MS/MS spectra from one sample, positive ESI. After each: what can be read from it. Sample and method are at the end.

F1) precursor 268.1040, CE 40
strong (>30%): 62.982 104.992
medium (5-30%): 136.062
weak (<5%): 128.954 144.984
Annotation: Likely Adenosine, Nc1ncnc2c1ncn2C1OC(CO)C(O)C1O or a close isomer (C10H13N5O4, [M+H]+). Estimated probability 0.79. Retention 10.3 min.
Candidates for C10H13N5O4 [M+H]+, with the chance of each: Adenosine, Nc1ncnc2c1ncn2C1OC(CO)C(O)C1O, p=0.35 | not listed, p=0.65
Peaks: m/z 136.062 C5H6N5+ (loss of C5H8O4)

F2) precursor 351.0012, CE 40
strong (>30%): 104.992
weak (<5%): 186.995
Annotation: Probably not a sample metabolite as such: salt cluster ion, C8H12O8Na5+. Estimated probability 0.93. Retention 10.3 min.

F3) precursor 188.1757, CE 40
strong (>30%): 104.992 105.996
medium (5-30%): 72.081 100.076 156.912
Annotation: Best ion formula, uncertain: C9H22N3O+. Some main peaks are unassigned, so the spectrum may be mixed. Retention 10.4 min.

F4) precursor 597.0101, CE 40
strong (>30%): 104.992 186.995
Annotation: Probably not a sample metabolite as such: salt cluster ion, C14H21O14Na8+. Estimated probability 0.92. Retention 10.4 min.

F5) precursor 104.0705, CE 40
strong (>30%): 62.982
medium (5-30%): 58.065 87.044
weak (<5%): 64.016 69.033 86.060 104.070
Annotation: Likely formula C4H9NO2 ([M+H]+, ion C4H10NO2+). Some main peaks are unassigned, so the spectrum may be mixed. The spectrum may be mixed. Retention 10.2 min.

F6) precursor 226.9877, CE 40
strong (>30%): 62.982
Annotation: Probably not a sample metabolite as such: salt cluster ion, C4H7O5Na4+. Estimated probability 0.97. Retention 10.4 min.

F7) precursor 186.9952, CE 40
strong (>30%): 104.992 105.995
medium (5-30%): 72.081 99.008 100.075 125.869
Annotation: Unknown. Retention 10.4 min.

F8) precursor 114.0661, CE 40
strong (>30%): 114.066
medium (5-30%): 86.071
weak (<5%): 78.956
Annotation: [M+H]+ of C4H7N3O; best candidate, uncertain: Creatinine, CN1CC(=O)NC1=N. This scan alone may not settle the call. Estimated probability 0.59. Retention 10.3 min.
Candidates, with the chance of each: Creatinine, CN1CC(=O)NC1=N as [M+H]+, p=0.59 | Creatine, CN(CC(=O)O)C(=N)N as [M+H-H2O]+, p=0.03 | not listed, p=0.38
Peaks: m/z 86.071 C3H8N3+ (loss of CO) | m/z 114.066 precursor

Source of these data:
Sample origin: Homo sapiens
Acquired on: Thermo Q Exactive Plus Orbitrap
Material: tumor-infiltrating myeloid cells
Clinical group: glioblastoma
Sample metadata: treatment: Tumor; chromatography: HILIC; Water''s Xbridge amide (100 x 3mm, 3.5 um)
Study: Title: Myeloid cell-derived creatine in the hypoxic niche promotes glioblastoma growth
